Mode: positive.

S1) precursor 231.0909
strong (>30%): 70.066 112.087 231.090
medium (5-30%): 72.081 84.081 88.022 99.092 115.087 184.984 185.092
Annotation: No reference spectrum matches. Formula: undetermined. Fragments with one fitting formula: 115.087 C5H11N2O+, 99.092 C5H11N2+, 84.081 C5H10N+, 72.081 C4H10N+, 70.066 C4H8N+. RT = 485 s CE 30.

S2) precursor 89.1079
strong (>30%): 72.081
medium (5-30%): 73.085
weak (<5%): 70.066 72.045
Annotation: C4H13N2+; most likely C4H12N2 as [M+H]+. No structure assigned. RT = 484 s CE 30.
Possible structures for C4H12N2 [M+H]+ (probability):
- Putrescine, NCCCCN 0.45
- not listed 0.55
Assigned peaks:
- 72.081: C4H10N+ (NH3 lost)

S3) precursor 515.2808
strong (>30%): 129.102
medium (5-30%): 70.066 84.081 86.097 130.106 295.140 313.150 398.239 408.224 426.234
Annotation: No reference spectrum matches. Formula: undetermined. Fragments with one fitting formula: 86.097 C5H12N+, 84.081 C5H10N+, 70.066 C4H8N+. RT = 494 s CE 30.

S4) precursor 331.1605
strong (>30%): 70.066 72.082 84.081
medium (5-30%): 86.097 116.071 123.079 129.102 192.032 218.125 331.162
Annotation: Best ion formula, uncertain: C13H23N4O6+. This spectrum alone may not be enough to confirm it. RT = 492 s CE 30.
Assigned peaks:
- 331.162: C13H23N4O6+ precursor
- 129.102: C6H13N2O+
- 123.079: C6H9N3+•
- 116.071: C5H10NO2+
- 86.097: C5H12N+
- 84.081: C5H10N+
- 72.082: C4H10N+
- 70.066: C4H8N+

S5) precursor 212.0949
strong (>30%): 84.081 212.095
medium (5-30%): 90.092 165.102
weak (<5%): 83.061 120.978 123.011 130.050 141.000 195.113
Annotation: [M+H]+ of C7H17NO4S; best candidate, uncertain: C[N+](C)(CCO)CCCS(=O)(=O)[O-]. This scan alone may not settle the call. RT = 526 s CE 30.
Possible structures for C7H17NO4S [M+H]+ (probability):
- C[N+](C)(CCO)CCCS(=O)(=O)[O-] 0.53
- not listed 0.47
Assigned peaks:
- 212.095: C7H18NO4S+ precursor
- 130.050: C5H8NO3+ (C2H10OS lost)
- 123.011: C3H7O3S+ (C4H11NO lost)
- 90.092: C4H12NO+ (C3H6O3S lost)
- 84.081: C5H10N+ (C2H8O4S lost)

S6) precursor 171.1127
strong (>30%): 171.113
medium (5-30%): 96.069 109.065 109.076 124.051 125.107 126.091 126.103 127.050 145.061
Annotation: C8H15N2O2+; most likely C8H14N2O2 as [M+H]+. No structure assigned. RT = 482 s CE 30.
Assigned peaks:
- 171.113: C8H15N2O2+ precursor
- 127.050: C5H7N2O2+ (C3H8 lost)
- 126.091: C7H12NO+ (CH3NO lost)
- 125.107: C7H13N2+ (CH2O2 lost)
- 109.076: C6H9N2+ (C2H6O2 lost)
- 109.065: C7H9O+ (CH6N2O lost)

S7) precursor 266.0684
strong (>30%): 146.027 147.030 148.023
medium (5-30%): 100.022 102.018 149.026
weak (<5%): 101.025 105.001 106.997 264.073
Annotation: Best ion formula, uncertain: C9H16NO6S+. RT = 493 s CE 30.
Assigned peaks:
- 148.023: C8H6NS+ (CH10O6 lost)
- 146.027: C5H8NO2S+ (C4H8O4 lost)
- 100.022: C4H6NS+ (C5H10O6 lost)

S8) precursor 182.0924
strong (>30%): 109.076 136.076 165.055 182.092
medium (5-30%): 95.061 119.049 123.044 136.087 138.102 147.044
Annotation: C8H12N3O2+; most likely C8H11N3O2 as [M+H]+. No structure assigned. RT = 484 s CE 30.

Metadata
Organism: Mus musculus gut microbiota
MS platform: Thermo Q Exactive Orbitrap
Treatment: 13C-cellulose
Dose: 4 g/L
Material: culture medium of fecal microbiota
Time: 24 h
Method: HILIC positive mode
Sample: matrix: Media
Dataset: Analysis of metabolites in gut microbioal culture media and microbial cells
